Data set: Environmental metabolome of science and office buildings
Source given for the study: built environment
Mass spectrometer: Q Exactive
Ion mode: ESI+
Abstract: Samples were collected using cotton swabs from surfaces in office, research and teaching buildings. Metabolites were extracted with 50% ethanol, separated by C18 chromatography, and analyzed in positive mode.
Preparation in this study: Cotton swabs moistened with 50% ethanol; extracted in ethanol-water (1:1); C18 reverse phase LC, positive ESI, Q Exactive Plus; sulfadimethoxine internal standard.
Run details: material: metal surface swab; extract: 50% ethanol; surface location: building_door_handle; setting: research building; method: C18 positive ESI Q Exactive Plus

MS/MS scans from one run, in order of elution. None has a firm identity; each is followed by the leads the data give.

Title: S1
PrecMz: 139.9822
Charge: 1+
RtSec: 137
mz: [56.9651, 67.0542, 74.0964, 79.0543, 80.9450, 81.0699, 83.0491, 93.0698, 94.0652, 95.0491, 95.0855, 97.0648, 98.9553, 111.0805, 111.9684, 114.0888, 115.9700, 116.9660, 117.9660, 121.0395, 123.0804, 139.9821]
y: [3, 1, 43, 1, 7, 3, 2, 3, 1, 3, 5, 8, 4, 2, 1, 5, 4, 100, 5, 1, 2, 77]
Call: Reads as inorganic or metal-containing ion. This scan alone may not settle the call. Confidence 0.78.

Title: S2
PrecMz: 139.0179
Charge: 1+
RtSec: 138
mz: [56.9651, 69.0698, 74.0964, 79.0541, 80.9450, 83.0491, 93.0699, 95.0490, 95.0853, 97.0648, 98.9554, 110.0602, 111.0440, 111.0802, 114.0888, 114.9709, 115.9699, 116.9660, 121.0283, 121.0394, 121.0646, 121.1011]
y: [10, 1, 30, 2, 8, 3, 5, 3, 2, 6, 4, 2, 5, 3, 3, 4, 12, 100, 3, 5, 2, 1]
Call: Unknown.

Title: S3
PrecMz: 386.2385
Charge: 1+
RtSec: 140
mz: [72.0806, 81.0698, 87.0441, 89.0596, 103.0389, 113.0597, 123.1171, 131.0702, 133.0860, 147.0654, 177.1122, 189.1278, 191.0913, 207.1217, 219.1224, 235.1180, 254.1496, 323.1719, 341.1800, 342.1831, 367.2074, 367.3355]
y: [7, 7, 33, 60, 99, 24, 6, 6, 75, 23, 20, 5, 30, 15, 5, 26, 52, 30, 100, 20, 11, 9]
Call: Neutral losses: C2H7N to 341.1800. Low-mass fragments fit 147.0654 C6H11O4+, 133.0860 C6H13O3+, 131.0702 C6H11O3+, 123.1171 C9H15+, 113.0597 C6H9O2+, 103.0389 C4H7O3+, 89.0596 C4H9O2+, 87.0441 C4H7O2+, 81.0698 C6H9+, 72.0806 C4H10N+. Commonly read as 133.0860 (polyethylene glycol unit), 89.0596 (polyethylene glycol unit), though other structures fit. Ranked ion formulas (unconfirmed): C16H36NO9+, score 0.22.

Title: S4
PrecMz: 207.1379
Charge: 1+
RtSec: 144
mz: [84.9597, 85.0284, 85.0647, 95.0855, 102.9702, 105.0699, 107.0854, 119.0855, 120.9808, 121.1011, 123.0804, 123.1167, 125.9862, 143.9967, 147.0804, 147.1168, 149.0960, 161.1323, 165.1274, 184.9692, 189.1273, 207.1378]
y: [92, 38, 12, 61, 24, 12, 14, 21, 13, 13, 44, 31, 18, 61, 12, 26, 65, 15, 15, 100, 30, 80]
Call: Composition C13H19O2+; not identified further. Confidence 1.00.
Peak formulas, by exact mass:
- 207.1378 precursor
- 189.1273 C13H17O+ (H2O lost)
- 165.1274 C11H17O+ (C2H2O lost)
- 161.1323 C12H17+ (CH2O2 lost)
- 149.0960 C10H13O+ (C3H6O lost)
- 147.1168 C11H15+ (C2H4O2 lost)
- 147.0804 C10H11O+ (C3H8O lost)
- 123.1167 C9H15+ (C4H4O2 lost)
- 123.0804 C8H11O+ (C5H8O lost)
- 121.1011 C9H13+ (C4H6O2 lost)
- 119.0855 C9H11+ (C4H8O2 lost)
- 107.0854 C8H11+ (C5H8O2 lost)
- 105.0699 C8H9+ (C5H10O2 lost)
- 95.0855 C7H11+ (C6H8O2 lost)
- 85.0647 C5H9O+ (C8H10O lost)
- 85.0284 C4H5O2+ (C9H14 lost)

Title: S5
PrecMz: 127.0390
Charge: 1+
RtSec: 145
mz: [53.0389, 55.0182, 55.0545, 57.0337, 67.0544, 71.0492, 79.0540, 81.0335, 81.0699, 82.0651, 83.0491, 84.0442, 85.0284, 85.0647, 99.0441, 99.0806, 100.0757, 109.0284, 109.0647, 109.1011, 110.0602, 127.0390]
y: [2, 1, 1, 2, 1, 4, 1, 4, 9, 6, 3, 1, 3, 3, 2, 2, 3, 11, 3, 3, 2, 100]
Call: Composition C6H7O3+; not identified further.

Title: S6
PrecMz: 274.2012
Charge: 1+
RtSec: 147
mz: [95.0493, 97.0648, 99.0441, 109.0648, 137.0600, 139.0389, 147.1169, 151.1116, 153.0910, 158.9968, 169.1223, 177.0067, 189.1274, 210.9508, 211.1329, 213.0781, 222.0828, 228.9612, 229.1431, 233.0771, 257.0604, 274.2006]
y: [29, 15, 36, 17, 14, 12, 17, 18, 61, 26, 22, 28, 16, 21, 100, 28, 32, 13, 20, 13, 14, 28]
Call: Best ion formula, uncertain: C14H28NO4+. Confidence 0.63.
Peak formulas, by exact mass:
- 274.2006 precursor
- 229.1431 C12H21O4+ (C2H7N lost)
- 211.1329 C12H19O3+ (C2H9NO lost)
- 189.1274 C13H17O+ (CH11NO3 lost)
- 169.1223 C10H17O2+ (C4H11NO2 lost)
- 147.1169 C11H15+ (C3H13NO4 lost)
- 139.0389 C7H7O3+ (C7H21NO lost)
- 137.0600 C8H9O2+ (C6H19NO2 lost)
- 109.0648 C7H9O+ (C7H19NO3 lost)
- 99.0441 C5H7O2+ (C9H21NO2 lost)
- 97.0648 C6H9O+ (C8H19NO3 lost)
- 95.0493 C6H7O+ (C8H21NO3 lost)

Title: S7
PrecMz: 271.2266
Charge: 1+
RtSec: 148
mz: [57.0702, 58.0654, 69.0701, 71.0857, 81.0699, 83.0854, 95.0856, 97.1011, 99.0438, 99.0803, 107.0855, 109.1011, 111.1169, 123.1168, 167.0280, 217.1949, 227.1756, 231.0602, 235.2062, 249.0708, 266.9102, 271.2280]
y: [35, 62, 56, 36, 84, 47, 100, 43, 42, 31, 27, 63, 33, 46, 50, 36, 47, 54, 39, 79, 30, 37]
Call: Neutral losses: 2 H2O to 235.2062, 3 H2O to 217.1949. Low-mass fragments fit 123.1168 C9H15+, 111.1169 C8H15+, 109.1011 C8H13+, 99.0803 C6H11O+, 99.0438 C5H7O2+, 97.1011 C7H13+, 95.0856 C7H11+, 83.0854 C6H11+, 81.0699 C6H9+, 71.0857 C5H11+, 69.0701 C5H9+, 58.0654 C3H8N+, 57.0702 C4H9+.

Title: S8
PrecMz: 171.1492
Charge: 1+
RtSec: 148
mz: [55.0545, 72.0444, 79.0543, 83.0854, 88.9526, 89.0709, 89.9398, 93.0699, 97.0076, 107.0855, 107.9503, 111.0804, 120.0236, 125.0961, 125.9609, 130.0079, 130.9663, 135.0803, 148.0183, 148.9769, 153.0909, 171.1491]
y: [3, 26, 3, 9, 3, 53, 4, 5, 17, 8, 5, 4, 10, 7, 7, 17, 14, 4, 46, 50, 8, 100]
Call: Best ion formula, uncertain: C9H19N2O+. This scan alone may not settle the call.

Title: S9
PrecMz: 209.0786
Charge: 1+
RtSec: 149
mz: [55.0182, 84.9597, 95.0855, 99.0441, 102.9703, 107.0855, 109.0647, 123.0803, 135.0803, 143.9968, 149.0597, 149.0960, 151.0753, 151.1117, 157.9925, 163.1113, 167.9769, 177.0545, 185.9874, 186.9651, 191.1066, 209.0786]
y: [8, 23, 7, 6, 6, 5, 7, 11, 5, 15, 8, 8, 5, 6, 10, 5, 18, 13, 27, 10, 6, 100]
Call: Composition C9H14NaO4+; not identified further. Another ion of the same compound would help confirm this.

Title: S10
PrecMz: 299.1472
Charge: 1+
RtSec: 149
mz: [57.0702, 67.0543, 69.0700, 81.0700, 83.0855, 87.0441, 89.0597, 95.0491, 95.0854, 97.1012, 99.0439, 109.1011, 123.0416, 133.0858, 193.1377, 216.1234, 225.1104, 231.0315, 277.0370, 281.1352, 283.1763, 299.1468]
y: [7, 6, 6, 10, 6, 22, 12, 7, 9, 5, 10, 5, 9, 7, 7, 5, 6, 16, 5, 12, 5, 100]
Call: Low-mass fragments fit 133.0858 C6H13O3+, 109.1011 C8H13+, 99.0439 C5H7O2+, 97.1012 C7H13+, 95.0854 C7H11+, 95.0491 C6H7O+, 89.0597 C4H9O2+, 87.0441 C4H7O2+, 83.0855 C6H11+, 81.0700 C6H9+, 69.0700 C5H9+, 67.0543 C5H7+, 57.0702 C4H9+. Commonly read as 133.0858 (polyethylene glycol unit), 89.0597 (polyethylene glycol unit), though other structures fit.

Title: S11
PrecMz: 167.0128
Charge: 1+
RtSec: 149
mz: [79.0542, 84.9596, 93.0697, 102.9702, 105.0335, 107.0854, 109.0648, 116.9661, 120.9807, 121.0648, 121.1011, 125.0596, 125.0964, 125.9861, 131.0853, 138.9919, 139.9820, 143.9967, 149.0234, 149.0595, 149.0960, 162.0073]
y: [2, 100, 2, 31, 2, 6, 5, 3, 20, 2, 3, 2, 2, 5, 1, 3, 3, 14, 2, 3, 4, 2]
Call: Reads as inorganic or metal-containing ion. Confidence 0.80.

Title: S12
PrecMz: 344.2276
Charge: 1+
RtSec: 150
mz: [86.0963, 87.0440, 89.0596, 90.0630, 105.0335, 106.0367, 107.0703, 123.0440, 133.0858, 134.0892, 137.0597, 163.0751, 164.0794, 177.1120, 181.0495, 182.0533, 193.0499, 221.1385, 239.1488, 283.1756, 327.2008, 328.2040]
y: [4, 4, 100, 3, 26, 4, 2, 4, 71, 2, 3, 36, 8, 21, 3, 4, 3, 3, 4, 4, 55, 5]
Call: Likely heptaethylene glycol, OCCOCCOCCOCCOCCOCCOCCO (C14H30O8, [M+NH4]+). Class: Organooxygen compounds. Confidence 0.87.
Peak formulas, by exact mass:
- 327.2008 C14H31O8+ (NH3 lost)
- 177.1120 C8H17O4+ (C6H17NO4 lost)
- 163.0751 C10H11O2+ (C4H23NO6 lost)
- 133.0858 C6H13O3+
- 123.0440 C7H7O2+
- 105.0335 C7H5O+
- 89.0596 C4H9O2+
Chance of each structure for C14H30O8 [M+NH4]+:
- heptaethylene glycol, OCCOCCOCCOCCOCCOCCOCCO: 87%
- none of these: 13%

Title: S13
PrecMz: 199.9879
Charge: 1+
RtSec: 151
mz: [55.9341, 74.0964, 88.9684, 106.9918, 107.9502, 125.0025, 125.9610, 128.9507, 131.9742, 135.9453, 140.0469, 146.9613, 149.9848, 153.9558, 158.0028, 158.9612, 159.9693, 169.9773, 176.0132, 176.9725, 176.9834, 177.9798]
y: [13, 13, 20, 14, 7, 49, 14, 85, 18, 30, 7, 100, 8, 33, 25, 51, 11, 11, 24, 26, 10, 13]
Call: Probably not a sample metabolite as such: iron adduct ion, FeC5H8N2O3+. Confidence 0.95.

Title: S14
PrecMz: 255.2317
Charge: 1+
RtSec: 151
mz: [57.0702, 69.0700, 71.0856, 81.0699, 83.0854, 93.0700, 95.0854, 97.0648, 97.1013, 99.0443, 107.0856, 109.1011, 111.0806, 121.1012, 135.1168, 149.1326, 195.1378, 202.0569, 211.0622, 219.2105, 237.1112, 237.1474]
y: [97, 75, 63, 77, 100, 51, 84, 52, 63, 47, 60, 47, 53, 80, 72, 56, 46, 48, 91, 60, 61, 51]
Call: Ion C16H31O2+, likely [M+H]+ of C16H30O2; structure open. Confidence 0.72.
Peak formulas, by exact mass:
- 219.2105 C16H27+ (2 H2O lost)
- 135.1168 C10H15+ (C6H16O2 lost)
- 121.1012 C9H13+ (C7H18O2 lost)
- 111.0806 C7H11O+ (C9H20O lost)
- 109.1011 C8H13+ (C8H18O2 lost)
- 107.0856 C8H11+ (C8H20O2 lost)
- 99.0443 C5H7O2+ (C11H24 lost)
- 97.1013 C7H13+ (C9H18O2 lost)
- 97.0648 C6H9O+ (C10H22O lost)
- 95.0854 C7H11+ (C9H20O2 lost)
- 93.0700 C7H9+ (C9H22O2 lost)
- 83.0854 C6H11+ (C10H20O2 lost)
- 81.0699 C6H9+ (C10H22O2 lost)
- 71.0856 C5H11+ (C11H20O2 lost)
- 69.0700 C5H9+ (C11H22O2 lost)
- 57.0702 C4H9+ (C12H22O2 lost)

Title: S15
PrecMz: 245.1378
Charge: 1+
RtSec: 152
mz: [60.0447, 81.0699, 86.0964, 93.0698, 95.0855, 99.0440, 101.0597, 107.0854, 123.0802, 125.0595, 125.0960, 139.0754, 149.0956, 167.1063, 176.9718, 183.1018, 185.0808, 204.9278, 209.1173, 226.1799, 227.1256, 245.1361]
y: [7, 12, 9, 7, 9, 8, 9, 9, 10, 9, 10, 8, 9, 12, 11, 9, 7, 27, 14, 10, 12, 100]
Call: Neutral losses: 2 H2O to 209.1173. Low-mass fragments fit 139.0754 C8H11O2+, 125.0960 C8H13O+, 125.0595 C7H9O2+, 123.0802 C8H11O+, 107.0854 C8H11+, 101.0597 C5H9O2+, 99.0440 C5H7O2+, 95.0855 C7H11+, 93.0698 C7H9+, 86.0964 C5H12N+, 81.0699 C6H9+, 60.0447 C2H6NO+. Commonly read as 86.0964 (leucine or isoleucine immonium), though other structures fit.
